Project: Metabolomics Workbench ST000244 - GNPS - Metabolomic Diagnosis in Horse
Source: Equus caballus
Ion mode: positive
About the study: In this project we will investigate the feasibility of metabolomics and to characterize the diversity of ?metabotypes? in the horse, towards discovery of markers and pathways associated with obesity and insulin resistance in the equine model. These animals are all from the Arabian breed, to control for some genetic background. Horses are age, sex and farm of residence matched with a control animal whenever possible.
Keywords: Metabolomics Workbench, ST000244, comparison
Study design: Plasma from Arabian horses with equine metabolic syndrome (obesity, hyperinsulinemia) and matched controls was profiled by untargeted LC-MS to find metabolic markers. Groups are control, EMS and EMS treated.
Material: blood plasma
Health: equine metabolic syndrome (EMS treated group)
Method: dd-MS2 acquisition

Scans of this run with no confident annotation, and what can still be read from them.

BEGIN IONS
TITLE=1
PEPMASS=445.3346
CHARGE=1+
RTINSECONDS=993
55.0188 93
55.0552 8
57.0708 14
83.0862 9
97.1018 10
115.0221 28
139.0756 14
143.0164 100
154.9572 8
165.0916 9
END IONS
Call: Tentatively methyl 3-(3-octadecoxy-3-oxopropyl)sulfanylpropanoate, CCCCCCCCCCCCCCCCCCOC(=O)CCSCCC(=O)OC or a related isomer (C25H48O4S, [M+H]+). Confidence 0.63.
Chance of each structure for C25H48O4S [M+H]+: 0.63 methyl 3-(3-octadecoxy-3-oxopropyl)sulfanylpropanoate, CCCCCCCCCCCCCCCCCCOC(=O)CCSCCC(=O)OC; 0.37 not listed
Fragment ions: 55.0188: C3H3O+; 55.0552: C4H7+; 57.0708: C4H9+; 83.0862: C6H11+; 97.1018: C7H13+; 115.0221: C5H7OS+; 139.0756: C8H11O2+; 143.0164: C6H7O2S+; 165.0916: C10H13O2+

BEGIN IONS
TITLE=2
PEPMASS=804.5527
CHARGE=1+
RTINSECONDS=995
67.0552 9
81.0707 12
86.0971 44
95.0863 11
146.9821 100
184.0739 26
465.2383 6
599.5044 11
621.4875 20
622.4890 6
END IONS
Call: Tentative composition C44H80NNaO8P+. Confidence 0.62.
Fragment ions: 67.0552: C5H7+; 81.0707: C6H9+; 86.0971: C5H12N+; 95.0863: C7H11+; 146.9821: C2H5NaO4P+

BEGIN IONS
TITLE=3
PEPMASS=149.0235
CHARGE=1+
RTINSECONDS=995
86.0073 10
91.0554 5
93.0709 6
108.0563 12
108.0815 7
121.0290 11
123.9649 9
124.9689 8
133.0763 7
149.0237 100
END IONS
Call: Tentative composition C8H5O3+.

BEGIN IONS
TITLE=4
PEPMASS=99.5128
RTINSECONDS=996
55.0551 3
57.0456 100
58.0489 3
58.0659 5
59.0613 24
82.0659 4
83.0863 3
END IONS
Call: No confident formula. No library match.

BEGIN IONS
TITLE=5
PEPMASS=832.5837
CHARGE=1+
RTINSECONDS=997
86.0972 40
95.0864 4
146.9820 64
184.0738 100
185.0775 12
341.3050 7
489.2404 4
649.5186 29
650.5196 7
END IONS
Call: Tentative composition C46H84NNaO8P+. A better scan would help confirm this. Confidence 0.80.
Fragment ions: 86.0972: C5H12N+; 146.9820: C2H5NaO4P+; 341.3050: C21H41O3+; 489.2404: C25H39NaO6P+

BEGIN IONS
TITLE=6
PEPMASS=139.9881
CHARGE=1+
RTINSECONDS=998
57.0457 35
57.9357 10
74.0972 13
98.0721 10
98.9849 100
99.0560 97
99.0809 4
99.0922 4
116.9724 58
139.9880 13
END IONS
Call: No confident formula. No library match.

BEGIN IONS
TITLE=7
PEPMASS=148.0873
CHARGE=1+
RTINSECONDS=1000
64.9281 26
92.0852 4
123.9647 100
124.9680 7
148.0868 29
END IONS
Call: Composition C8H10N3+; not identified further. This ion alone may not settle the call. Much of the strong signal is not assigned to this ion.

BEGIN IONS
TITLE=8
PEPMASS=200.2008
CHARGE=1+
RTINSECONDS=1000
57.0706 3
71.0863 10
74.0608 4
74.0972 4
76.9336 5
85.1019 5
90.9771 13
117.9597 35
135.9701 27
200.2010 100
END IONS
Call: Ion C12H26NO+, likely [M+H]+ of C12H25NO; structure open.
